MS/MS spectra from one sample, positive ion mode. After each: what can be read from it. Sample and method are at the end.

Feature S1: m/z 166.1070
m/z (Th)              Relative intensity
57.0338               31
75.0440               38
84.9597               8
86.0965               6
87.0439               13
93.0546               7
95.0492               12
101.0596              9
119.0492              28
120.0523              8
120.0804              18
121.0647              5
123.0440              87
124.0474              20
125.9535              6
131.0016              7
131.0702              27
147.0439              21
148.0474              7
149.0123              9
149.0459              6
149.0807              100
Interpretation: Likely formula C6H12O4 ([M+NH4]+, ion C6H16NO4+). RT = 1.4 min.
Assigned peaks: 57.0338 = C3H5O+ loss of C3H11NO3; 75.0440 = C3H7O2+ loss of C3H9NO2; 87.0439 = C4H7O2+ loss of C2H9NO2; 93.0546 = C3H9O3+ loss of C3H7NO; 95.0492 = C6H7O+ loss of H9NO3; 101.0596 = C5H9O2+ loss of CH7NO2; 131.0702 = C6H11O3+ loss of H2O + NH3; 149.0807 = C6H13O4+ loss of NH3
Possible structures for C6H12O4 [M+NH4]+ (probability): 2-(2-hydroxyethyl)-1,3-dioxan-5-ol, OCCC1OCC(O)CO1 0.05; 3-(oxiran-2-ylmethoxy)propane-1,2-diol, OCC(O)COCC1CO1 0.04; [5-(hydroxymethyl)-1,4-dioxan-2-yl]methanol, OCC1COC(CO)CO1 0.03; something else 0.88

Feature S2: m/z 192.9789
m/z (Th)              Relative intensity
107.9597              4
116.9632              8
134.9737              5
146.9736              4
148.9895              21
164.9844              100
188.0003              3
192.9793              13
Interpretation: Reads as inorganic or metal-containing ion. RT = 1.4 min

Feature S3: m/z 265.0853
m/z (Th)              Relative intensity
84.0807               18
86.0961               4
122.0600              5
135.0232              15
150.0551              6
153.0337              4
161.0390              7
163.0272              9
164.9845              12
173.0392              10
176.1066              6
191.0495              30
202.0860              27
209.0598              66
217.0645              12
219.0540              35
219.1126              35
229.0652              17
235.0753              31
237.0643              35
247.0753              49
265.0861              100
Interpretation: Likely calcium adduct ion: CaC12H16N3Na+. RT = 1.4 min

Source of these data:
Organism: Panthera tigris
Acquired on: Q Exactive
Sample: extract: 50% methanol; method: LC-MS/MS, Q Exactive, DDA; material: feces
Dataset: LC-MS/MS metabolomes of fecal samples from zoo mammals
